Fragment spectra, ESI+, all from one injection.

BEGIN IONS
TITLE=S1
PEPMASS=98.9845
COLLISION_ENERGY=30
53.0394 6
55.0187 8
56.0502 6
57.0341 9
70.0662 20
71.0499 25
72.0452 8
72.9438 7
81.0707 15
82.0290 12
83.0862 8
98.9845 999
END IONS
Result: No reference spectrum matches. No formula scored well. tR 144 s.

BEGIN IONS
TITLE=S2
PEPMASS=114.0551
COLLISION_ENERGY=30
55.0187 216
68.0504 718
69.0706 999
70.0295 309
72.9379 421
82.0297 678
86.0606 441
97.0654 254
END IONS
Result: Best ion formula, uncertain: C5H8NO2+. tR 144 s.
Peak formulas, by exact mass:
- 55.0187 C3H3O+ (C2H5NO lost)
- 68.0504 C4H6N+ (CH2O2 lost)
- 70.0295 C3H4NO+ (C2H4O lost)
- 82.0297 C4H4NO+ (CH4O lost)
- 86.0606 C4H8NO+ (CO lost)

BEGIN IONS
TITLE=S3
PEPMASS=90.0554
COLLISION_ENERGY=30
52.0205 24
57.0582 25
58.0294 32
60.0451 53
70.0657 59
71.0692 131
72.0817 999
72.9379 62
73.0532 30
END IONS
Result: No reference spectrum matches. No formula scored well. By mass alone: 60.0451 C2H6NO+. tR 144 s.

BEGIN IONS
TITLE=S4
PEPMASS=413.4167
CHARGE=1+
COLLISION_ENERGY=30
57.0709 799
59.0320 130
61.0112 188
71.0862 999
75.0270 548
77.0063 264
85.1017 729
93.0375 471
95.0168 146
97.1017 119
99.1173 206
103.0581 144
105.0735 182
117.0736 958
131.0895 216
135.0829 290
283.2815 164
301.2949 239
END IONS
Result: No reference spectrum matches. No formula scored well. By mass alone: 99.1173 C7H15+, 97.1017 C7H13+, 85.1017 C6H13+, 71.0862 C5H11+. tR 145 s.

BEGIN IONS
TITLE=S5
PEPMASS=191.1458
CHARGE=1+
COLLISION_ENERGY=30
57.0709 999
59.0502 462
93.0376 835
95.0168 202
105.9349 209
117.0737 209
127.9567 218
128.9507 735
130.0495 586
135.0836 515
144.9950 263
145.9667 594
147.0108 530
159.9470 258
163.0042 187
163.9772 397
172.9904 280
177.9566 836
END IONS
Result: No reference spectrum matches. No formula scored well. Losses from the precursor: C4H8 to 135.0836. tR 146 s.

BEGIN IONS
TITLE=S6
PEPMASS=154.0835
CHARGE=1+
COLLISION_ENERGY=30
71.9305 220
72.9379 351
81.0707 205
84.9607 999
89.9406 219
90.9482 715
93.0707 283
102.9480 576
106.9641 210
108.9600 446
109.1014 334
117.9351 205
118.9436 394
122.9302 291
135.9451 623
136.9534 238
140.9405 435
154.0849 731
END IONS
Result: Ion formula C6H13NNaO2+; adduct and structure open. This ion alone may not settle the call. Some main peaks are unassigned, so the spectrum may be mixed. tR 147 s.

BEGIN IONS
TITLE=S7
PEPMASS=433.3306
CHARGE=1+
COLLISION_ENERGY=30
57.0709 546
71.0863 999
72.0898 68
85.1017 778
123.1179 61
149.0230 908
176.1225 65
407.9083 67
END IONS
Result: Ion C27H45O4+, likely [M+H]+ of C27H44O4; structure open. tR 147 s.
Chance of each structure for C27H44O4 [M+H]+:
- CC(C)CCCCCCCOC(=O)c1ccccc1C(=O)OCCCCCCC(C)C: 0.14
- 2-O-decyl 1-O-nonyl benzene-1,2-dicarboxylate, CCCCCCCCCCOC(=O)c1ccccc1C(=O)OCCCCCCCCC: 0.09
- other: 0.77
Peak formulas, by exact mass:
- 57.0709 C4H9+
- 71.0863 C5H11+
- 85.1017 C6H13+
- 123.1179 C9H15+
- 149.0230 C8H5O3+

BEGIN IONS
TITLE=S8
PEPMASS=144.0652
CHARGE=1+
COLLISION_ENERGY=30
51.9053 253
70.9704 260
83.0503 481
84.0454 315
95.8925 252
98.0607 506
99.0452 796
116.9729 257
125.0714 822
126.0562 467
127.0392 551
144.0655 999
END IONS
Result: Ion formula C6H10NO3+; adduct and structure open. This scan alone may not settle the call. tR 148 s.
Peak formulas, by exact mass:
- 83.0503 C5H7O+ (CH3NO2 lost)
- 84.0454 C4H6NO+ (C2H4O2 lost)
- 98.0607 C5H8NO+ (CH2O2 lost)
- 99.0452 C5H7O2+ (CH3NO lost)
- 126.0562 C6H8NO2+ (H2O lost)
- 127.0392 C6H7O3+ (NH3 lost)
- 144.0655 C6H10NO3+ (precursor)

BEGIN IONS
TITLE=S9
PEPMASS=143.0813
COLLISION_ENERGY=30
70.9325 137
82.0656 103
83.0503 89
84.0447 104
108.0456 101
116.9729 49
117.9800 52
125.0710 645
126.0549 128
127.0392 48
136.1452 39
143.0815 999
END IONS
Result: Ion C6H11N2O2+, likely [M+H]+ of C6H10N2O2; structure open. tR 148 s.
Peak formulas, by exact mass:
- 82.0656 C5H8N+ (CH3NO2 lost)
- 83.0503 C5H7O+ (CH4N2O lost)
- 84.0447 C4H6NO+ (C2H5NO lost)
- 108.0456 C6H6NO+ (H2O + NH3 lost)
- 125.0710 C6H9N2O+ (H2O lost)
- 126.0549 C6H8NO2+ (NH3 lost)
- 143.0815 C6H11N2O2+ (precursor)

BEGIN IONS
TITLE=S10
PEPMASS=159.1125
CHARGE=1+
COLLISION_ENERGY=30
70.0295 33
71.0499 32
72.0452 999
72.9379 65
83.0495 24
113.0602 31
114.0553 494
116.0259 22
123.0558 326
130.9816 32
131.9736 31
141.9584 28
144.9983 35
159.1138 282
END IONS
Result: [M+H]+ of C7H14N2O2; a weak lead is N,N-dimethylmorpholine-4-carboxamide, CN(C)C(=O)N1CCOCC1 or something close to it. tR 148 s.
Chance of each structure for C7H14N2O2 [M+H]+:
- N,N-dimethylmorpholine-4-carboxamide, CN(C)C(=O)N1CCOCC1: 0.39
- other: 0.61
Peak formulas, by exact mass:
- 72.0452 C3H6NO+ (C4H9NO lost)
- 114.0553 C5H8NO2+ (C2H7N lost)
- 159.1138 C7H15N2O2+ (precursor)

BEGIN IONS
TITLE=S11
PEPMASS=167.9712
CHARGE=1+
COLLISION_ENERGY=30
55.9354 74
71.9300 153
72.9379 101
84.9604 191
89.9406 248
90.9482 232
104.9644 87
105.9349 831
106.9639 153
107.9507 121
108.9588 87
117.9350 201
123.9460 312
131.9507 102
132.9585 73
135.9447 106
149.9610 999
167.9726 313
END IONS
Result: Likely inorganic or metal-containing ion. tR 149 s.

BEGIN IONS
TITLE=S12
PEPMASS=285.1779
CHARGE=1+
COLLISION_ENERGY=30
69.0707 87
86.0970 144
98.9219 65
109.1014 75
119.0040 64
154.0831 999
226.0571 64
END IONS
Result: Best ion formula, uncertain: C12H26N2NaO4+. This scan alone may not settle the call. tR 149 s.

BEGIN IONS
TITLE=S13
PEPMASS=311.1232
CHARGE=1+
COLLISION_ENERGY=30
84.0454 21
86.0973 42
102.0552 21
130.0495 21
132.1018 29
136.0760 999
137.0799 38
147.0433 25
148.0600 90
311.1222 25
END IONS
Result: [M+H]+ of C14H18N2O6; a weak lead is tyrosylglutamic acid, NC(Cc1ccc(O)cc1)C(=O)NC(CCC(=O)O)C(=O)O or something close to it. Likely class: Carboxylic acids and derivatives. tR 150 s.
Chance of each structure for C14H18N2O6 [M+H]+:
- tyrosylglutamic acid, NC(Cc1ccc(O)cc1)C(=O)NC(CCC(=O)O)C(=O)O: 0.69
- other: 0.31
Peak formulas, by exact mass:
- 86.0973 C5H12N+
- 136.0760 C8H10NO+
- 148.0600 C5H10NO4+
- 311.1222 C14H19N2O6+ (precursor)

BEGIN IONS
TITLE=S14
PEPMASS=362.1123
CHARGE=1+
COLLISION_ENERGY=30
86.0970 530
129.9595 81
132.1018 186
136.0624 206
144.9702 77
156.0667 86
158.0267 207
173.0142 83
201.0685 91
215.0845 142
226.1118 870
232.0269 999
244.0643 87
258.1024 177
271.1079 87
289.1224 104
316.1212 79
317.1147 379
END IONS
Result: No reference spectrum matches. No formula scored well. By mass alone: 136.0624 C5H6N5+, 86.0970 C5H12N+. tR 151 s.

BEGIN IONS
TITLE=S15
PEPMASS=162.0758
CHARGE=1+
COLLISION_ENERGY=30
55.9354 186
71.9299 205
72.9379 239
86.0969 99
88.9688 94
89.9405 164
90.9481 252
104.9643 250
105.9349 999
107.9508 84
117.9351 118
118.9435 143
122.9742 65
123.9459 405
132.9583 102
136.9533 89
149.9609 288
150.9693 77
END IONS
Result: Best ion formula, uncertain: C6H12NO4+. This ion alone may not settle the call. Some main peaks are unassigned, so the spectrum may be mixed. tR 151 s.

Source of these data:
Species: Homo sapiens
Mass spectrometer: Agilent 6545 QTOF
Material: breast cancer cells
Genotype: control (empty vector)
Strain: MDA-MB-231
Extract: 80% methanol
Run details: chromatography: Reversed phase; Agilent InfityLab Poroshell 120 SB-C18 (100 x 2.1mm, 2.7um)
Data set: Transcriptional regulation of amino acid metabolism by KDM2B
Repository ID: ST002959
